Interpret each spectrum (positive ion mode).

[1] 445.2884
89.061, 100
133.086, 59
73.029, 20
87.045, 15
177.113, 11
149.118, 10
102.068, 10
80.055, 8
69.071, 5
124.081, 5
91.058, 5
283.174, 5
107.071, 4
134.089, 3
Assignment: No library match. No formula scored well. Elutes at 3.9 min. CE 30.

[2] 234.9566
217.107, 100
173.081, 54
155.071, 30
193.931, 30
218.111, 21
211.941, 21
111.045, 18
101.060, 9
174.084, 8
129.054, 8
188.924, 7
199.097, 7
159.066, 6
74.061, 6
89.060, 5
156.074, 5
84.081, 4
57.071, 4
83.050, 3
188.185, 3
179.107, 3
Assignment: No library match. No formula scored well. Elutes at 4.9 min. CE 30.

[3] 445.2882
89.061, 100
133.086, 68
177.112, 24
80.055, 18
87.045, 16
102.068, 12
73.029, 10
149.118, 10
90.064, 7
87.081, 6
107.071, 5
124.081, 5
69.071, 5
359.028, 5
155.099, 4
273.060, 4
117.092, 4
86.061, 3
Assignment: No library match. No formula scored well. Elutes at 5.6 min. CE 30.

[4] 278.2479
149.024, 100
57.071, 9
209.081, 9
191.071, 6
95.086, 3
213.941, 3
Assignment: Best ion formula, uncertain: C18H32NO+. This spectrum alone may not be enough to confirm it. Much of the strong signal is not assigned to this ion. Elutes at 5.6 min. CE 30.

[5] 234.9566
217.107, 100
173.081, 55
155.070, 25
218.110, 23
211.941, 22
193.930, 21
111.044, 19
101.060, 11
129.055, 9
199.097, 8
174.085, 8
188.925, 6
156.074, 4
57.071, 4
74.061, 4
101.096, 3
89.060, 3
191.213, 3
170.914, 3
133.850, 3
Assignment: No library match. No formula scored well. Elutes at 6.0 min. CE 30.

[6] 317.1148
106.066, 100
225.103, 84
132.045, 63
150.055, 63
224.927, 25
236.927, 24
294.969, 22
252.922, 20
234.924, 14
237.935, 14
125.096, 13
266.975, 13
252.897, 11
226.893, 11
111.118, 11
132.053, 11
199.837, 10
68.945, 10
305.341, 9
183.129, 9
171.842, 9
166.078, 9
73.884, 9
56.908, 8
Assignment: The ion is C16H22KO4+. Another ion of the same compound would help confirm this. Much of the strong signal is not assigned to this ion. Elutes at 7.3 min. CE 30.

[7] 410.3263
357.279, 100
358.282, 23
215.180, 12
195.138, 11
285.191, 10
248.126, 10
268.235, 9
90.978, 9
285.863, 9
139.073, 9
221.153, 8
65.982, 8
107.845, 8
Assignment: [M+NH4]+ of C24H40O4; a weak lead is Deoxycholic acid, CC(CCC(=O)O)C1CCC2C3CCC4CC(O)CCC4(C)C3CC(O)C12C or something close to it. Likely class: Steroids and steroid derivatives. Elutes at 7.6 min. CE 30.
Peak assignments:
- 357.279 C24H37O2+
- 215.180 C16H23+
- 195.138 C12H19O2+
Ranked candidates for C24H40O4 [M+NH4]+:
- 9% Hyodeoxycholic acid, CC(CCC(=O)O)C1CCC2C3CC(O)C4CC(O)CCC4(C)C3CCC12C
- 4% Deoxycholic acid, CC(CCC(=O)O)C1CCC2C3CCC4CC(O)CCC4(C)C3CC(O)C12C
- 4% ChenoDeoxyCholic acid, CC(CCC(=O)O)C1CCC2C3C(O)CC4CC(O)CCC4(C)C3CCC12C
- 4% Isodeoxycholic acid, CC(CCC(=O)O)C1CCC2C3C(O)CC4CCCCC4(C)C3CC(O)C12C
- 79% not listed

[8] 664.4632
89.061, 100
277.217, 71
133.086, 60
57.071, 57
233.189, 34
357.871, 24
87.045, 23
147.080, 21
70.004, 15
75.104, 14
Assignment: Tentatively Oxtoxynol-10, CC(C)(C)CC(C)(C)c1ccc(OCCOCCOCCOCCOCCOCCOCCOCCOCCOCCO)cc1 (C34H62O11, [M+NH4]+). Likely class: Benzene and substituted derivatives. Elutes at 8.6 min. CE 30.
Peak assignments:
- 277.217 C18H29O2+
- 147.080 C10H11O+
- 133.086 C6H13O3+
- 89.061 C4H9O2+
- 87.045 C4H7O2+
- 57.071 C4H9+
Ranked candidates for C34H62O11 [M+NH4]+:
- 54% Oxtoxynol-10, CC(C)(C)CC(C)(C)c1ccc(OCCOCCOCCOCCOCCOCCOCCOCCOCCOCCO)cc1
- 46% not listed

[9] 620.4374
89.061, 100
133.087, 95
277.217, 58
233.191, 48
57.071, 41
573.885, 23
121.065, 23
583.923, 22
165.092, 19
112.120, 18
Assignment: [M+NH4]+ of C32H58O10; a weak lead is CCCCCCCCc1ccc(OCCOCCOCCOCCOCCOCCOCCOCCOCCO)cc1 or something close to it. Elutes at 8.6 min. CE 30.
Peak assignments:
- 277.217 C18H29O2+
- 233.191 C16H25O+
- 165.092 C10H13O2+
- 133.087 C6H13O3+
- 121.065 C8H9O+
- 89.061 C4H9O2+
- 57.071 C4H9+
Ranked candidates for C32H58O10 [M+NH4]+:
- 30% Igepal CA, CC(C)(C)CC(C)(C)c1ccc(OCCOCCOCCOCCOCCOCCOCCOCCOCCO)cc1
- 28% CCCCCCCCc1ccc(OCCOCCOCCOCCOCCOCCOCCOCCOCCO)cc1
- 42% not listed

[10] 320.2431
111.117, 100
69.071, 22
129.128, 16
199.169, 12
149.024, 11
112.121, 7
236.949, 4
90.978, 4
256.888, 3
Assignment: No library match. Tentative formulas, best first: C16H34NO5+, score 0.73. If right, neutral C16H30O5, [M+NH4]+. Under C16H34NO5+: fragment formulas: 199.169 C12H23O2+, 129.128 C8H17O+, 111.117 C8H15+, 69.071 C5H9+. Elutes at 9.4 min. CE 30.

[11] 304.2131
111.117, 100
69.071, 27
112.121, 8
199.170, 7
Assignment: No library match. No formula scored well. The spectrum may be mixed. Elutes at 10.0 min. CE 30.

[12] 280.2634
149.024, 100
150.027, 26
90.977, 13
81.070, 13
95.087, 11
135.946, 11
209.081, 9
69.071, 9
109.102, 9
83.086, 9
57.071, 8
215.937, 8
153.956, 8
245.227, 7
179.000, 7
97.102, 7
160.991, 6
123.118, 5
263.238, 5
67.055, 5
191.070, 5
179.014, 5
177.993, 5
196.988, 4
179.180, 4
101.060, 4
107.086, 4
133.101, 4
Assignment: The ion is C18H34NO+. Another ion of the same compound would help confirm this. Much of the strong signal is not assigned to this ion. Elutes at 10.3 min. CE 30.

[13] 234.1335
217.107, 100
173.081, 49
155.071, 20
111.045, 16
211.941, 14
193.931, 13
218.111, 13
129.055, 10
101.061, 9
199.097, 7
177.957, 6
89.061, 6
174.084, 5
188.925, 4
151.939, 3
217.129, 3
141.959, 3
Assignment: Likely Lactone G (AA-DEG), O=C1CCCCC(=O)OCCOCCO1 or a close isomer (C10H16O5, [M+NH4]+). Elutes at 10.3 min. CE 30.
Peak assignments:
- 217.107 C10H17O5+
- 199.097 C10H15O4+
- 173.081 C8H13O4+
- 155.071 C8H11O3+
- 129.055 C6H9O3+
- 111.045 C6H7O2+
- 101.061 C5H9O2+
- 89.061 C4H9O2+
Ranked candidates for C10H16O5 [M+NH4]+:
- 41% Lactone G (AA-DEG), O=C1CCCCC(=O)OCCOCCO1
- 59% not listed

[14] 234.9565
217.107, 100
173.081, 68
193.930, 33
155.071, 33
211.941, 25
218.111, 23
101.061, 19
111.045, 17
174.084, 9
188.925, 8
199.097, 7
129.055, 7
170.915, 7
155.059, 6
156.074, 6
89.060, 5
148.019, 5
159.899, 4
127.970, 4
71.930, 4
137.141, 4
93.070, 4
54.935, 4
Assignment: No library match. No formula scored well. Elutes at 10.6 min. CE 30.

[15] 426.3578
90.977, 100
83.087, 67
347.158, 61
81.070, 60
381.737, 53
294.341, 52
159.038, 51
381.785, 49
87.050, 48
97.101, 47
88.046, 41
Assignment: Best ion formula, uncertain: C25H48NO4+. Much of the strong signal is not assigned to this ion. Elutes at 10.7 min. CE 30.

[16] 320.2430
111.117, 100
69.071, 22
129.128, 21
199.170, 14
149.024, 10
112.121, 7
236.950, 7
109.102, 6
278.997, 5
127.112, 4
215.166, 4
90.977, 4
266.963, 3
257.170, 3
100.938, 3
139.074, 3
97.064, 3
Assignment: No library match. Tentative formulas, best first: C16H34NO5+, score 0.73. Under C16H34NO5+: fragments: 199.170 C12H23O2+, 129.128 C8H17O+, 111.117 C8H15+, 109.102 C8H13+, 69.071 C5H9+. Elutes at 12.1 min. CE 30.

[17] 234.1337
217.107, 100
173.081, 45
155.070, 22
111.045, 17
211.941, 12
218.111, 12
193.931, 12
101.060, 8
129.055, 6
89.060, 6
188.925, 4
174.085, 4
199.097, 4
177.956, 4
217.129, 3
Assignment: Likely Lactone G (AA-DEG), O=C1CCCCC(=O)OCCOCCO1 or a close isomer (C10H16O5, [M+NH4]+). Elutes at 12.2 min. CE 30.
Peak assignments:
- 217.107 C10H17O5+
- 173.081 C8H13O4+
- 155.070 C8H11O3+
- 129.055 C6H9O3+
- 111.045 C6H7O2+
- 101.060 C5H9O2+
- 89.060 C4H9O2+
Ranked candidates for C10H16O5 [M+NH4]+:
- 41% Lactone G (AA-DEG), O=C1CCCCC(=O)OCCOCCO1
- 59% not listed

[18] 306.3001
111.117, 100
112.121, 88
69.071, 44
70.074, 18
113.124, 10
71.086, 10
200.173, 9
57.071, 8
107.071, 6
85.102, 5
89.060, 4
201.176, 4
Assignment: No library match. No formula scored well. The spectrum may be mixed. Elutes at 13.3 min. CE 30.

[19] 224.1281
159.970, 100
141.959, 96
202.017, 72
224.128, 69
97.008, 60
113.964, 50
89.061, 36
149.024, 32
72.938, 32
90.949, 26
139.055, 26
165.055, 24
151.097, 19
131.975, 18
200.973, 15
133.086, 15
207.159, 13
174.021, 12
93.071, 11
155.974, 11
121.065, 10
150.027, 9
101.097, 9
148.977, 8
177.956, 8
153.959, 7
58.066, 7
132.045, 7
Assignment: Best ion formula, uncertain: C12H18NO3+. This spectrum alone may not be enough to confirm it. Much of the strong signal is not assigned to this ion. Elutes at 13.5 min. CE 30.

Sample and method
Species named by the depositors: Reticulitermes speratus
Acquired on: Q Exactive
Run details: organism: Reticulitermes speratus; sex: female; isolate: SQMC_MT548; tissue: Secondary queen midgut content
Accession: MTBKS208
